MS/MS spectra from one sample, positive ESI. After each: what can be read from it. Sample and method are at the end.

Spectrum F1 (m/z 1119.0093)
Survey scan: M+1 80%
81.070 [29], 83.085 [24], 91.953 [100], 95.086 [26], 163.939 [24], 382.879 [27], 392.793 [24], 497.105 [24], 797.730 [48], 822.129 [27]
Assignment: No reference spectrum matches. No formula scored well. Low-mass fragments fit 95.086 C7H11+, 83.085 C6H11+, 81.070 C6H9+. Elutes at 22.5 min. CE 27.5.

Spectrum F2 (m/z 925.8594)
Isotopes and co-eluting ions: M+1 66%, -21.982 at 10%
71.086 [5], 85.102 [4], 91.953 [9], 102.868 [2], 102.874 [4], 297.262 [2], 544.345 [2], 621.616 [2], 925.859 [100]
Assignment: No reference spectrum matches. No formula scored well. Low-mass fragments fit 85.102 C6H13+, 71.086 C5H11+. Elutes at 22.5 min. CE 27.5.

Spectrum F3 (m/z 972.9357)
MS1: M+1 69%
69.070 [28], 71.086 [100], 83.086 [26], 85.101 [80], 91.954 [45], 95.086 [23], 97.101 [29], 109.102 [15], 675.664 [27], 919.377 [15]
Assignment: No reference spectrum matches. No formula scored well. Low-mass fragments fit 109.102 C8H13+, 97.101 C7H13+, 95.086 C7H11+, 85.101 C6H13+, 83.086 C6H11+, 71.086 C5H11+, 69.070 C5H9+. Elutes at 22.5 min. CE 27.5.

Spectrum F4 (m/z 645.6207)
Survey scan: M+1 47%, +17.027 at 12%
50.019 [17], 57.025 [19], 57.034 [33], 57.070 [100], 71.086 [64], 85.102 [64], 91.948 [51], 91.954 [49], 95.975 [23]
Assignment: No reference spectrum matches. Formula candidates: C43H81O3+, score 0.23. Low-mass fragments fit 85.102 C6H13+, 71.086 C5H11+, 57.070 C4H9+, 57.034 C3H5O+. Elutes at 22.5 min. CE 27.5.

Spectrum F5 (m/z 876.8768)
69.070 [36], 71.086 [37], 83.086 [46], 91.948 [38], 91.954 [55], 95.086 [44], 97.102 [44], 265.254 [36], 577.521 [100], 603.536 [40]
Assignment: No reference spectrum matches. No formula scored well. Low-mass fragments fit 97.102 C7H13+, 95.086 C7H11+, 83.086 C6H11+, 71.086 C5H11+, 69.070 C5H9+. The spectrum may be mixed. Elutes at 22.5 min. CE 27.5.

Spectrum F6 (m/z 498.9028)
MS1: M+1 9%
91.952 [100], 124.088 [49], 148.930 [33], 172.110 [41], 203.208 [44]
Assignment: Likely inorganic or metal-containing ion. This scan alone may not settle the call. Elutes at 22.5 min. CE 27.5.

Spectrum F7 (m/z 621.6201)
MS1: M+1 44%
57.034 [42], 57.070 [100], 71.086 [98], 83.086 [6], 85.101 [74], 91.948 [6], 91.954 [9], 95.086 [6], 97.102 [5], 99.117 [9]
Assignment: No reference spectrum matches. Formula candidates: C41H81O3+, score 0.54. Top candidate: [M+H]+ of C41H80O3. If C41H81O3+: assigned ions: 99.117 C7H15+, 97.102 C7H13+, 95.086 C7H11+, 85.101 C6H13+, 83.086 C6H11+, 71.086 C5H11+, 57.070 C4H9+, 57.034 C3H5O+. Elutes at 22.6 min. CE 27.5.

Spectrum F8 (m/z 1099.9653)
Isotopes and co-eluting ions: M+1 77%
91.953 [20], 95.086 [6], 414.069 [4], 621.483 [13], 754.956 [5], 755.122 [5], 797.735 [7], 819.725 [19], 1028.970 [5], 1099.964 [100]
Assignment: Ion formula C71H128NaO6+; adduct and structure open. This ion alone may not settle the call. Elutes at 22.6 min. CE 27.5.

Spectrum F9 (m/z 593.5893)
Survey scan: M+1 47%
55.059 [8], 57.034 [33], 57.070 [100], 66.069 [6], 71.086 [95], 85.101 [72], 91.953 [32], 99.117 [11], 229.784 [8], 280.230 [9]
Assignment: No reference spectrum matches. Formula candidates: C39H77O3+, score 0.49. Low-mass fragments fit 99.117 C7H15+, 85.101 C6H13+, 71.086 C5H11+, 57.070 C4H9+, 57.034 C3H5O+. Elutes at 22.6 min. CE 27.5.

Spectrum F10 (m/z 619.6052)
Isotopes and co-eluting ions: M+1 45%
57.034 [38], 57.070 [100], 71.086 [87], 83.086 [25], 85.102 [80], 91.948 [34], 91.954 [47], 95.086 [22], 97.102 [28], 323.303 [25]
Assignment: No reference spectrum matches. Formula candidates: C41H79O3+, score 0.39. Low-mass fragments fit 97.102 C7H13+, 95.086 C7H11+, 85.102 C6H13+, 83.086 C6H11+, 71.086 C5H11+, 57.070 C4H9+, 57.034 C3H5O+. Elutes at 22.6 min. CE 27.5.

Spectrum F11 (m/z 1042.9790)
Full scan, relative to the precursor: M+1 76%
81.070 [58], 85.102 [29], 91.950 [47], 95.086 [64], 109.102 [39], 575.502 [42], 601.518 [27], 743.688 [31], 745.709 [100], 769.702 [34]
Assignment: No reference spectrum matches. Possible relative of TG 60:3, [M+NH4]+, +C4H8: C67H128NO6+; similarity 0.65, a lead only. No formula scored well. Low-mass fragments fit 109.102 C8H13+, 95.086 C7H11+, 85.102 C6H13+, 81.070 C6H9+. Elutes at 22.6 min. CE 27.5.

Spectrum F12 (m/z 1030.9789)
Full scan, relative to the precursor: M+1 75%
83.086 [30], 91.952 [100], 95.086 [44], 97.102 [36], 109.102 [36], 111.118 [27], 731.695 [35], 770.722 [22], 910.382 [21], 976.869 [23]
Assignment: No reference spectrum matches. No formula scored well. Low-mass fragments fit 111.118 C8H15+, 109.102 C8H13+, 97.102 C7H13+, 95.086 C7H11+, 83.086 C6H11+. Elutes at 22.6 min. CE 27.5.

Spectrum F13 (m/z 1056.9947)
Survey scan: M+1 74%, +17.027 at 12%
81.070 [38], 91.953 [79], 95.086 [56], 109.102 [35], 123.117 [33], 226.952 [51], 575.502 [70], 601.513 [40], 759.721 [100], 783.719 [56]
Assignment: Ion formula probably C68H130NO6+. Elutes at 22.7 min. CE 27.5.
Peak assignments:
  81.070 = C6H9+
  95.086 = C7H11+
  109.102 = C8H13+
  123.117 = C9H15+
  759.721 = C50H95O4+
  783.719 = C52H95O4+

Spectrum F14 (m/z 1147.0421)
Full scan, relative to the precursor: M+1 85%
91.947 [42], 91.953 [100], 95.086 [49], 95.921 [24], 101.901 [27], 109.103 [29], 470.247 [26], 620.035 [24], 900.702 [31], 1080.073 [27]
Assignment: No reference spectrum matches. No formula scored well. Low-mass fragments fit 109.103 C8H13+, 95.086 C7H11+. Elutes at 22.7 min. CE 27.5.

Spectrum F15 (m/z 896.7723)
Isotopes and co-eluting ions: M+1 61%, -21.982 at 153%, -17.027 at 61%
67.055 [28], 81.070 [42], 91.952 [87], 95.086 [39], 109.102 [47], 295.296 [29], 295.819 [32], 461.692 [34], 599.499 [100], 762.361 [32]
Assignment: Ion formula probably C57H102NO6+. Elutes at 22.8 min. CE 27.5.

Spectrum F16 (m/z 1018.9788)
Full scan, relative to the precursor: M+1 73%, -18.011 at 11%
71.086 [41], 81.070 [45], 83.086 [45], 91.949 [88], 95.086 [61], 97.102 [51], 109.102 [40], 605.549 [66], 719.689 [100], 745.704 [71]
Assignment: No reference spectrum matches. No formula scored well. Low-mass fragments fit 109.102 C8H13+, 97.102 C7H13+, 95.086 C7H11+, 83.086 C6H11+, 81.070 C6H9+, 71.086 C5H11+. Elutes at 22.9 min. CE 27.5.

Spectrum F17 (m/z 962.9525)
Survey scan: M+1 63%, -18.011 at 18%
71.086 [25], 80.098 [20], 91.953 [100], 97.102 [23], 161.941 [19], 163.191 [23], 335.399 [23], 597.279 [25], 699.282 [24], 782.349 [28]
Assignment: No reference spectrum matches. No formula scored well. Low-mass fragments fit 97.102 C7H13+, 71.086 C5H11+. Elutes at 22.9 min. CE 27.5.

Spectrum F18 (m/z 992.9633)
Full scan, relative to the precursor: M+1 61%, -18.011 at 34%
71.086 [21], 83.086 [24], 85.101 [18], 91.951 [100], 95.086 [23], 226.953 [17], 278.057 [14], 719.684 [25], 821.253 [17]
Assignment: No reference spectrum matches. No formula scored well. Low-mass fragments fit 95.086 C7H11+, 85.101 C6H13+, 83.086 C6H11+, 71.086 C5H11+. Elutes at 23.0 min. CE 27.5.

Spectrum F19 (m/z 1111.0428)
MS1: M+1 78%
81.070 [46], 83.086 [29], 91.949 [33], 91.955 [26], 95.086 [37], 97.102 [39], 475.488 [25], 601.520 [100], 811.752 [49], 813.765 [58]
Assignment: Ion formula C72H136NO6+; adduct and structure open. Elutes at 23.0 min. CE 27.5.
Peak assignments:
  81.070 = C6H9+
  83.086 = C6H11+
  95.086 = C7H11+
  97.102 = C7H13+
  475.488 = C33H63O+
  811.752 = C54H99O4+

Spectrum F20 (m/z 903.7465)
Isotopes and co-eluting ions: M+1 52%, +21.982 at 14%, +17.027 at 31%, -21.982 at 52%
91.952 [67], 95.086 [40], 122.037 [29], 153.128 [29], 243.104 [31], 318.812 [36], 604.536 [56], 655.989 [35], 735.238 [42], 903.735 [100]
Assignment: Ion formula probably C57H100NaO6+. This ion alone may not settle the call. Elutes at 23.0 min. CE 27.5.

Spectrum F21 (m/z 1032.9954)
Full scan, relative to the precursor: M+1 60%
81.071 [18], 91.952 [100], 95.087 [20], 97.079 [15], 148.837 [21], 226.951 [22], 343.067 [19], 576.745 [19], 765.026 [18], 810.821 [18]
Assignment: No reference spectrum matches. No formula scored well. Low-mass fragments fit 95.087 C7H11+, 81.071 C6H9+. Elutes at 23.0 min. CE 27.5.

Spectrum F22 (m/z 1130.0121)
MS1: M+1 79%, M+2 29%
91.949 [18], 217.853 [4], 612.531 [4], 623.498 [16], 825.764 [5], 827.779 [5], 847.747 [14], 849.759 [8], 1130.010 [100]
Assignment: Ion formula probably C73H134NaO6+. This ion alone may not settle the call. Elutes at 23.1 min. CE 27.5.

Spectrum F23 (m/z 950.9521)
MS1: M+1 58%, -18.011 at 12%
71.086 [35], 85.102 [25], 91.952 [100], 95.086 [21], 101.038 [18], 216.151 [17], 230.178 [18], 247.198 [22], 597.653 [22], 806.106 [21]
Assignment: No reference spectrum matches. No formula scored well. Low-mass fragments fit 95.086 C7H11+, 85.102 C6H13+, 71.086 C5H11+. Elutes at 23.1 min. CE 27.5.

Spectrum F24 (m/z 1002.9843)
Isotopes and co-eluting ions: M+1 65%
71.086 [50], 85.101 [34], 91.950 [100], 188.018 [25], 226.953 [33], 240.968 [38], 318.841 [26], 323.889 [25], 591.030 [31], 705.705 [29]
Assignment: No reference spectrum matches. No formula scored well. Low-mass fragments fit 85.101 C6H13+, 71.086 C5H11+. Elutes at 23.1 min. CE 27.5.

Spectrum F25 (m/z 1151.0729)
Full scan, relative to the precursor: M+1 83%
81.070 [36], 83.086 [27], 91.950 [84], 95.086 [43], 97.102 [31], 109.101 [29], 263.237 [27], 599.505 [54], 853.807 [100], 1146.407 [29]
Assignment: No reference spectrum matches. No formula scored well. Low-mass fragments fit 109.101 C8H13+, 97.102 C7H13+, 95.086 C7H11+, 83.086 C6H11+, 81.070 C6H9+. Elutes at 23.2 min. CE 27.5.

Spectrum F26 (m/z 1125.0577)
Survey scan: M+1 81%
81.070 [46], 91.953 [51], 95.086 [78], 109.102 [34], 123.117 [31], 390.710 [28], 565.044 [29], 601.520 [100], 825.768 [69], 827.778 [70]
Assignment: Ion formula probably C73H138NO6+. This scan alone may not settle the call. Elutes at 23.2 min. CE 27.5.

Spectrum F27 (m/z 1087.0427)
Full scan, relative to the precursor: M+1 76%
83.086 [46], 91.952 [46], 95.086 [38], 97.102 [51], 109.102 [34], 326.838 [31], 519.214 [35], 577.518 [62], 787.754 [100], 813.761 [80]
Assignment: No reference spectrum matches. No formula scored well. Low-mass fragments fit 109.102 C8H13+, 97.102 C7H13+, 95.086 C7H11+, 83.086 C6H11+. Elutes at 23.2 min. CE 27.5.

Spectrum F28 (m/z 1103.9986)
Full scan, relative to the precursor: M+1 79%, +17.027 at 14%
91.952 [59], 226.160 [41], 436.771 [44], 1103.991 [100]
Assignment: Ion formula probably C71H132NaO6+. This ion alone may not settle the call. Much of the strong signal is not assigned to this ion. Elutes at 23.3 min. CE 27.5.

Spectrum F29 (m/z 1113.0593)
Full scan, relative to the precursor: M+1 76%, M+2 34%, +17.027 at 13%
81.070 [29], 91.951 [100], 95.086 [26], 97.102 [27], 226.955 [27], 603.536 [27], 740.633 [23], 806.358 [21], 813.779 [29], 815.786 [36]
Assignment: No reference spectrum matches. No formula scored well. Low-mass fragments fit 97.102 C7H13+, 95.086 C7H11+, 81.070 C6H9+. Elutes at 23.3 min. CE 27.5.

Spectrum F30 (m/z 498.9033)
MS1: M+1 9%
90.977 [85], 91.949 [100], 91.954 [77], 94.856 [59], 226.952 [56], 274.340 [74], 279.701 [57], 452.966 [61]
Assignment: Likely inorganic or metal-containing ion. Elutes at 23.4 min. CE 27.5.

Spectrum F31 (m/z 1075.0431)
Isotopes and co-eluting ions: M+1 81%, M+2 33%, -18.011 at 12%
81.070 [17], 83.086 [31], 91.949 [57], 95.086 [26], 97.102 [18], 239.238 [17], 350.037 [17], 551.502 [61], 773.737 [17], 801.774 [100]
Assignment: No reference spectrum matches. No formula scored well. Low-mass fragments fit 97.102 C7H13+, 95.086 C7H11+, 83.086 C6H11+, 81.070 C6H9+. Elutes at 23.4 min. CE 27.5.

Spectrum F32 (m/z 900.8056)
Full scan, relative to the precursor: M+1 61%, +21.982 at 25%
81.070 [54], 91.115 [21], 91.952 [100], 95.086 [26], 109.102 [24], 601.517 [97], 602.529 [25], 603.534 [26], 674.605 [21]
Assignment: Ion formula C57H106NO6+; adduct and structure open. Class: Glycerolipids. This scan alone may not settle the call. Elutes at 23.5 min. CE 27.5.
Peak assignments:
  81.070 = C6H9+
  95.086 = C7H11+
  109.102 = C8H13+
  601.517 = C39H69O4+
  603.534 = C39H71O4+
  674.605 = C43H80NO4+

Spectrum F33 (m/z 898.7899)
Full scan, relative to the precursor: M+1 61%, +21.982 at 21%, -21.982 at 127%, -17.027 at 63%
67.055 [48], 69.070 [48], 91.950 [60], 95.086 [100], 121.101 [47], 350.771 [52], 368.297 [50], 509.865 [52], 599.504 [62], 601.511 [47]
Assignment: Ion formula probably C57H104NO6+. Elutes at 23.7 min. CE 27.5.
Peak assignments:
  67.055 = C5H7+
  69.070 = C5H9+
  95.086 = C7H11+
  121.101 = C9H13+
  368.297 = C25H38NO+
  599.504 = C39H67O4+

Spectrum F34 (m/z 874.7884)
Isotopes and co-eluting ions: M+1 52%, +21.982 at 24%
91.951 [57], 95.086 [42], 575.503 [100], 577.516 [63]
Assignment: Likely formula C55H100O6 ([M+NH4]+, ion C55H104NO6+). Elutes at 24.5 min. CE 27.5.
Peak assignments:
  95.086 = C7H11+
  575.503 = C37H67O4+

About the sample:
Organism or sample type: Mus musculus
Mass spectrometer: Thermo Q Exactive Orbitrap
Material: blood plasma
Medium: control diet
Treatment: dimethyl fumarate
Sample metadata: sample source: Plasma; chromatography: Reversed phase; Thermo Acclaim C30 (150 x 2.1mm,3um)
Study: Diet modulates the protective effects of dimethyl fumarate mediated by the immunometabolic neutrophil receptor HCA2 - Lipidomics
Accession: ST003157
